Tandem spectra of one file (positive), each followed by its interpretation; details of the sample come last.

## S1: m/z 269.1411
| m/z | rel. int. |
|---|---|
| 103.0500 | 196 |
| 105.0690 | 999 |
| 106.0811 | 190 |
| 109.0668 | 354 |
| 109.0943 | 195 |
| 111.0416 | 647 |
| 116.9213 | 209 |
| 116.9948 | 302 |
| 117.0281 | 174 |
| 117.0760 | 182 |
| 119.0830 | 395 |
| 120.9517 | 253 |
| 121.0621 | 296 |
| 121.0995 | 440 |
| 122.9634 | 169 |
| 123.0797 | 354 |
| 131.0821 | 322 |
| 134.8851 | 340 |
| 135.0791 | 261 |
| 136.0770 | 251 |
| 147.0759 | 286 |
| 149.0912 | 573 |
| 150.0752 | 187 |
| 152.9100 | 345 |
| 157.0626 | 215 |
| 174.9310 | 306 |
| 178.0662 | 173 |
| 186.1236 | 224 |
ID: Unknown. Eluted at 395 s.

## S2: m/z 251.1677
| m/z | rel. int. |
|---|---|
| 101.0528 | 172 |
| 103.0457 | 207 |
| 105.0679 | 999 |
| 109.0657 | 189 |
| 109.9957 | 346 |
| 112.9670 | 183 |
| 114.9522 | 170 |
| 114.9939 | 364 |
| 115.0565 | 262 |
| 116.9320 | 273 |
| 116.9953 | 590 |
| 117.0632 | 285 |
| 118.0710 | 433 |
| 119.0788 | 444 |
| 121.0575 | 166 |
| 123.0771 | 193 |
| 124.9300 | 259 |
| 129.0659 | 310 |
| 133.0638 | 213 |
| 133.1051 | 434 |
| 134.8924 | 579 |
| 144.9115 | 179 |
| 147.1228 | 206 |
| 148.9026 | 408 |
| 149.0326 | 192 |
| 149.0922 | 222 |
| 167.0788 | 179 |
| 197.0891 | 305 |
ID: No confident match or formula. Eluted at 386 s.

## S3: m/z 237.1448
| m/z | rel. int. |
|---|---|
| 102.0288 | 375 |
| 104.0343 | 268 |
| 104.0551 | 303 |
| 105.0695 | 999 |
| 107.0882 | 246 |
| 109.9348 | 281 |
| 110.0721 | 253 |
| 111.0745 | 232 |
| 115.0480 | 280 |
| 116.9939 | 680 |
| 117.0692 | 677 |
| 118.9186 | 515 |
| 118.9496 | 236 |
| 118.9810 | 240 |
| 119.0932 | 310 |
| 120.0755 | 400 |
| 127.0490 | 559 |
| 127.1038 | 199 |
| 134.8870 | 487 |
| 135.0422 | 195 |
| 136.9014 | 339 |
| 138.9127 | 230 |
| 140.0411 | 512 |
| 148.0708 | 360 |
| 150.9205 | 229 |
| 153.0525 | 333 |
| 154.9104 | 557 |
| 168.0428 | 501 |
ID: By mass alone: 104.0343 C3H6NO3+. Eluted at 393 s.

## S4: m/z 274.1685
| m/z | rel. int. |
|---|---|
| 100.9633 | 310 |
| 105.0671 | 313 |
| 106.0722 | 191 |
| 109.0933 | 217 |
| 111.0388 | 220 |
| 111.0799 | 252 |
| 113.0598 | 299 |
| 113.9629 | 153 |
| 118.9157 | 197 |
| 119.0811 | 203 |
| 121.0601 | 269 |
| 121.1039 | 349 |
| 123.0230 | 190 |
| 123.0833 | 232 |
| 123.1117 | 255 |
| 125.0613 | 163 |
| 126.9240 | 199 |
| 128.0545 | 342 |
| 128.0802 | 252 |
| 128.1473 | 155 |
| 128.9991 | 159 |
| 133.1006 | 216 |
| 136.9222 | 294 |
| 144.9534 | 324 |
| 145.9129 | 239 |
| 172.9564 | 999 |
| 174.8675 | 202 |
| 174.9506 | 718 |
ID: Not annotated. Eluted at 379 s.

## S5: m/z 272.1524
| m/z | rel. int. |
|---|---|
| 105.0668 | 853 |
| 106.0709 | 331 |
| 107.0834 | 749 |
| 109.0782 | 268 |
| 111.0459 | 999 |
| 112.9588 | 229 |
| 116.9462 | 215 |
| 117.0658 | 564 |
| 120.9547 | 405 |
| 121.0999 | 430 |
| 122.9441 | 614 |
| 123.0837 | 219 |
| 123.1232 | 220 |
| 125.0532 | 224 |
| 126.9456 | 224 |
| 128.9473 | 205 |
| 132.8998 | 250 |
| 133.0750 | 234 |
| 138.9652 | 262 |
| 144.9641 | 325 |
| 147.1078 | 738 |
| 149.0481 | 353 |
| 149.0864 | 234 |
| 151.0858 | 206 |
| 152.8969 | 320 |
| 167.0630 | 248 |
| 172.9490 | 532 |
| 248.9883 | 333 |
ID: No confident match or formula. Eluted at 408 s.

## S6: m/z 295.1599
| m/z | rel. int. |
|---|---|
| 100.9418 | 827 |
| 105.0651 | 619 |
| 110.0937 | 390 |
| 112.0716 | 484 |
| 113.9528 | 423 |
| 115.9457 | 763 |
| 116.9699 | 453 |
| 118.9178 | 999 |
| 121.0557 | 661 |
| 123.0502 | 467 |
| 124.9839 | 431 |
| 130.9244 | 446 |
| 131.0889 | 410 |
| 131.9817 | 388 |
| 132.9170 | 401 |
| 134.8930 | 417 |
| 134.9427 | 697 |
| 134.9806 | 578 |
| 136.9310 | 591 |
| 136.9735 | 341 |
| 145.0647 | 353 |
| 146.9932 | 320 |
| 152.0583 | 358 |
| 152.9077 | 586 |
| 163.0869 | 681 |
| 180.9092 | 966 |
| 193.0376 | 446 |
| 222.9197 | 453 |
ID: By mass alone: 105.0651 C3H9N2O2+. Eluted at 392 s.

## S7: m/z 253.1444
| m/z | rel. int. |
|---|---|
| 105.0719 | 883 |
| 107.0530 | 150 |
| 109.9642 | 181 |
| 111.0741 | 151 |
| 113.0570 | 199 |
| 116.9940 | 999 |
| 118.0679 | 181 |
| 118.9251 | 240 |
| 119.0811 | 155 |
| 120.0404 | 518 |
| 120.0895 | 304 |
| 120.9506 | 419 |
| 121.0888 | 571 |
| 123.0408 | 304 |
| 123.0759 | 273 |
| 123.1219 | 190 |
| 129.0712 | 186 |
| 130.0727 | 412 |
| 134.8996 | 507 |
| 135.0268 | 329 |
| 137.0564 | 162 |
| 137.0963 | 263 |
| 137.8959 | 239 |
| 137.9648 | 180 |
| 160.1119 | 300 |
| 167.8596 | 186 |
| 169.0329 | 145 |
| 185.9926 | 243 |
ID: By mass alone: 137.0963 C9H13O+. Eluted at 375 s.

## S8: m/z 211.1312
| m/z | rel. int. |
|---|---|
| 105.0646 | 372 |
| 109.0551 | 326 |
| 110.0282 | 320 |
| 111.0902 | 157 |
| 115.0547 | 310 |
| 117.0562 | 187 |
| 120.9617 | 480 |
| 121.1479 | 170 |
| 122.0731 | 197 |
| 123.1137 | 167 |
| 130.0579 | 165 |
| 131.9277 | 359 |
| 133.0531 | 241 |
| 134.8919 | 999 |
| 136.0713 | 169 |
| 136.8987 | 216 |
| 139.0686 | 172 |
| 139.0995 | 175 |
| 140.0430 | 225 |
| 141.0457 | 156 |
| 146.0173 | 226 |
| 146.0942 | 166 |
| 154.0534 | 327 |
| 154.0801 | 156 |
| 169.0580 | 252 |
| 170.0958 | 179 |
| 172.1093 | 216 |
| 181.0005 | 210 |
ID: No confident match or formula. Eluted at 390 s.

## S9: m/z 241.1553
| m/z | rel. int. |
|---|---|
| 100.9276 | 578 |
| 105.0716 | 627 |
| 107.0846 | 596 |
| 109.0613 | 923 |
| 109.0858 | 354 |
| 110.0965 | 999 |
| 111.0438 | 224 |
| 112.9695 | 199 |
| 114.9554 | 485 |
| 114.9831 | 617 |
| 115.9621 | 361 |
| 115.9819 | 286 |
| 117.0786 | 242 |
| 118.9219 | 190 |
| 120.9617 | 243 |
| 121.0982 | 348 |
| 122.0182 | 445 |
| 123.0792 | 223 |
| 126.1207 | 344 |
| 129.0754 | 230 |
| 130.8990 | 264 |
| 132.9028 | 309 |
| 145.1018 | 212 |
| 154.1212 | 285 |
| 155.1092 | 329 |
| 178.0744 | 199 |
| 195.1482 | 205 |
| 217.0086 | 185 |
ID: Best ion formula, uncertain: C12H21N2O3+. This scan alone may not settle the call. Much of the strong signal is not assigned to this ion. Eluted at 391 s.

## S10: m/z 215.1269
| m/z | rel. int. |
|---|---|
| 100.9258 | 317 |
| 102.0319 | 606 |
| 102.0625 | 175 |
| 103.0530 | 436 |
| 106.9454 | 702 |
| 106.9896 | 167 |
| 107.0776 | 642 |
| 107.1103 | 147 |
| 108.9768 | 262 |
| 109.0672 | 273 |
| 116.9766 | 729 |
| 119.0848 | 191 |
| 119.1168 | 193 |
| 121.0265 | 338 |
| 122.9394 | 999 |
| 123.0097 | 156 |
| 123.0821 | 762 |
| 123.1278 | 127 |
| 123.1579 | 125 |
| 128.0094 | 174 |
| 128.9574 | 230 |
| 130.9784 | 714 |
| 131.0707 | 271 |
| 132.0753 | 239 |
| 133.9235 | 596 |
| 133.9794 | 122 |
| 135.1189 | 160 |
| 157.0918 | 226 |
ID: By mass alone: 131.0707 C6H11O3+. Eluted at 380 s.

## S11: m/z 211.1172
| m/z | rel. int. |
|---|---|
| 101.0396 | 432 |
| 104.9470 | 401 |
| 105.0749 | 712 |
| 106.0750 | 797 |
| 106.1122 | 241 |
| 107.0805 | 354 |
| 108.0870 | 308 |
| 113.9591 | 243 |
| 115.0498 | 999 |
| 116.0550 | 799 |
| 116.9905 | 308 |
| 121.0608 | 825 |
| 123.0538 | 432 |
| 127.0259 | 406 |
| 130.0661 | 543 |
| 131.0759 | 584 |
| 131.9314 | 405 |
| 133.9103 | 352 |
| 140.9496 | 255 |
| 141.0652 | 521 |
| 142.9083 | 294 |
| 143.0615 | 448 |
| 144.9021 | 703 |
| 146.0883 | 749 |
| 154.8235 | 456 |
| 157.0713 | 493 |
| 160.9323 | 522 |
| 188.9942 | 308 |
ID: By mass alone: 141.0652 C6H9N2O2+, 115.0498 C4H7N2O2+. Eluted at 400 s.

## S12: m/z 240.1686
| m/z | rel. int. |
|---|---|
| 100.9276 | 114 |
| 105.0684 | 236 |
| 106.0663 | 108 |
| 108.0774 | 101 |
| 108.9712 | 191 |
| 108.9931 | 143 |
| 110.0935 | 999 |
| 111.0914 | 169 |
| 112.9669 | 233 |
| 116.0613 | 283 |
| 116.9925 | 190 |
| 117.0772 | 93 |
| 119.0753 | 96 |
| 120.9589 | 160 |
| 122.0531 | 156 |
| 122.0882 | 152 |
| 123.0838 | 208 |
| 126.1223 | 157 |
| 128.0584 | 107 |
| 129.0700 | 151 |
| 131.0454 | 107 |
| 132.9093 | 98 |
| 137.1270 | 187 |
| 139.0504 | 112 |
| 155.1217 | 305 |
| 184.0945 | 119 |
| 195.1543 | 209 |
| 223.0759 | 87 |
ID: By mass alone: 111.0914 C6H11N2+. Eluted at 399 s.

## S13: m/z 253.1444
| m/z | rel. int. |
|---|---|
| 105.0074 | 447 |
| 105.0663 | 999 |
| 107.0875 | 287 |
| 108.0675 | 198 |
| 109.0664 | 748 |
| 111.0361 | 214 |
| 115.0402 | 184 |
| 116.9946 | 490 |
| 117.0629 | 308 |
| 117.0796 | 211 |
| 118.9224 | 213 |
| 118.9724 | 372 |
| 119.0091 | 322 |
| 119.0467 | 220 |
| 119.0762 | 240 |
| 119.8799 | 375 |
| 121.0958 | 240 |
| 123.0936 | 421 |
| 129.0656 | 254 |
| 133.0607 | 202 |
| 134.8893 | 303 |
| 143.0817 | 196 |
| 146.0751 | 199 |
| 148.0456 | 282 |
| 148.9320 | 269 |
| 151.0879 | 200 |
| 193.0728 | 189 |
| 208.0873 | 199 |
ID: Precursor loses C2H7N to 208.0873, C6H10O4 to 107.0875. Eluted at 407 s.

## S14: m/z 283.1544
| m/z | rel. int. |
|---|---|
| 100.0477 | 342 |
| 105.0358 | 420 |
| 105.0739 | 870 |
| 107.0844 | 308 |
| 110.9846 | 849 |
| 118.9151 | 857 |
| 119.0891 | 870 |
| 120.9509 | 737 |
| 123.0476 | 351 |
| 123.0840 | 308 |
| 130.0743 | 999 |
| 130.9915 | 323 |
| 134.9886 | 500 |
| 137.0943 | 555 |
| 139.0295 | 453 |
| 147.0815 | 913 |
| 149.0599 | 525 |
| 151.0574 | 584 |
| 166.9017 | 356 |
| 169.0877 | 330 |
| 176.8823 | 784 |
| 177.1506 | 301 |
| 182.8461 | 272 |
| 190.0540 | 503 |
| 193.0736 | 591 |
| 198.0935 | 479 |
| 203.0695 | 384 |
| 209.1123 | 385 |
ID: Best ion formula, uncertain: C15H23O5+. Much of the strong signal is not assigned to this ion. Eluted at 383 s.

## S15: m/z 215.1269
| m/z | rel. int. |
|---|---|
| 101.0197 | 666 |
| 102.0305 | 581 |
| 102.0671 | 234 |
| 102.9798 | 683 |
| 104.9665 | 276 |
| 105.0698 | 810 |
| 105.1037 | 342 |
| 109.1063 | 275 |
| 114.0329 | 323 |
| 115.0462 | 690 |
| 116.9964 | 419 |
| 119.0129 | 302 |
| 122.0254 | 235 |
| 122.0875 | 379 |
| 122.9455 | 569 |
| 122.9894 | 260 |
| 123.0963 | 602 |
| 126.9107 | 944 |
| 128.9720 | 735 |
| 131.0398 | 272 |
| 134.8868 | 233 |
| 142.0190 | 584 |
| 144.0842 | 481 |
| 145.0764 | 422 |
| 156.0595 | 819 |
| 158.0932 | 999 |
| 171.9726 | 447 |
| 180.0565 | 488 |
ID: Unassigned. Eluted at 409 s.

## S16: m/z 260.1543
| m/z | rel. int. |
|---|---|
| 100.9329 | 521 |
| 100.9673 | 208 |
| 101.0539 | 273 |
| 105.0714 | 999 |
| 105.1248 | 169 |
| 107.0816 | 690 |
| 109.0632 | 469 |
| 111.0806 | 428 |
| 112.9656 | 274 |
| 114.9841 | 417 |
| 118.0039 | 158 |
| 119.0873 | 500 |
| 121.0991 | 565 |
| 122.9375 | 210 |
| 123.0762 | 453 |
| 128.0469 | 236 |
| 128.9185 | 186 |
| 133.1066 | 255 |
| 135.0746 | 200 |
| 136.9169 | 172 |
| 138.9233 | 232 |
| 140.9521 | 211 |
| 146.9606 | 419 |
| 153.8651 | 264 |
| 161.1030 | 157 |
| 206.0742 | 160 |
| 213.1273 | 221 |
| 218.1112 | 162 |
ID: By mass alone: 111.0806 C7H11O+. Eluted at 376 s.

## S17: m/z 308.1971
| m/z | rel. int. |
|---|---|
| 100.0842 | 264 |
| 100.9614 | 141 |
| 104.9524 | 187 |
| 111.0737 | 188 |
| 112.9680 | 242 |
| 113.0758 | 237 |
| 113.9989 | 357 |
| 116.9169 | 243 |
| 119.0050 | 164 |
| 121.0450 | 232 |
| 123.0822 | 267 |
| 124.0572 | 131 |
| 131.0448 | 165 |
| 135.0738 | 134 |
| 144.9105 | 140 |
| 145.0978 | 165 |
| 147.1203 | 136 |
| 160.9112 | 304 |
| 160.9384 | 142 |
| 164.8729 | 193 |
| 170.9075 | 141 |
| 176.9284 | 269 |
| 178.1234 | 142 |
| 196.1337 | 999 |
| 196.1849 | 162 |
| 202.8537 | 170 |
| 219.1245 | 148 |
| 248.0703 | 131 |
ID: Best ion formula, uncertain: C16H26N3O3+. Much of the strong signal is not assigned to this ion. Eluted at 388 s.

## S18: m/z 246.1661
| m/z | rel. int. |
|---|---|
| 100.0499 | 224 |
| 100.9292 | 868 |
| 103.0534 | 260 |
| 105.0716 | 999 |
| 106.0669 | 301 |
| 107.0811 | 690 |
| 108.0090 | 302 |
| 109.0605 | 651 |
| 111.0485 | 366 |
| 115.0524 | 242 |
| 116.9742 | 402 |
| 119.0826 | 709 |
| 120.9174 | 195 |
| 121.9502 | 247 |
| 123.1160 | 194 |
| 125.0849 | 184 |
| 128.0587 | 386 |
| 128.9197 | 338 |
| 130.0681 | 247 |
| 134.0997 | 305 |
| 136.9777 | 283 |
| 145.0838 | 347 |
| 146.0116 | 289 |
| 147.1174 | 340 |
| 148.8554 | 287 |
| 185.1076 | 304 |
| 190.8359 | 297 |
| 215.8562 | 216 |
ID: Unassigned. Eluted at 381 s.

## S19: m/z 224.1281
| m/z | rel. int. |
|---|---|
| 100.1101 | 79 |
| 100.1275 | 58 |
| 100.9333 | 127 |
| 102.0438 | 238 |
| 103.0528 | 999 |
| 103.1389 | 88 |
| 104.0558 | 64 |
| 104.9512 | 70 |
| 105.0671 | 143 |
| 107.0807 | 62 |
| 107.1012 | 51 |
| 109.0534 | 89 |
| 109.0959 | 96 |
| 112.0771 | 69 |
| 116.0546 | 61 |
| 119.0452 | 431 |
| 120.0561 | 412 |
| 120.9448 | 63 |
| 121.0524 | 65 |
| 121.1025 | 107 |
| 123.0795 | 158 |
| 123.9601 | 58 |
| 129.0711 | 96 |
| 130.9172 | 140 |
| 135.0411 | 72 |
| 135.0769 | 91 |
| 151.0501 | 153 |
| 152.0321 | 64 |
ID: Best ion formula, uncertain: C12H18NO3+. Eluted at 397 s.

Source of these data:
Listed for the study as a whole: rat, mouse
Acquired on: 6530 QTOF/MS
Preparation in this study: Plasma samples from orally dosed animals analysed by LC-MS/MS on an Agilent 6530 QTOF.
Material: plasma
Title: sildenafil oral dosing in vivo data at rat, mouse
Keywords: sildenafil, in vivo, oral dosing, rat, mouse
MassIVE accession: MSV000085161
